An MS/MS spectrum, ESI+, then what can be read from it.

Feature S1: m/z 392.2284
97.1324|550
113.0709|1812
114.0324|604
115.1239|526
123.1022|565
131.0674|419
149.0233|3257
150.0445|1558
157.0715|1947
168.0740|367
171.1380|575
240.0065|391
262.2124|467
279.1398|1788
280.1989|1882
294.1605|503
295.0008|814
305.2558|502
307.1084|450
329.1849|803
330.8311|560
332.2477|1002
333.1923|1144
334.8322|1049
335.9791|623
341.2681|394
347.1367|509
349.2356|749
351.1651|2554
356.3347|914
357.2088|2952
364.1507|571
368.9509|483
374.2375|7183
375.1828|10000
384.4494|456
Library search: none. No confident formula. Low-mass fragments fit 115.1239 C6H15N2+, 113.0709 C5H9N2O+. RT = 2.1 min

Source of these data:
Instrument: LTQ Velos ETD
Method: LC-MS/MS lipidomics, positive mode
Run type: pooled QC
Project: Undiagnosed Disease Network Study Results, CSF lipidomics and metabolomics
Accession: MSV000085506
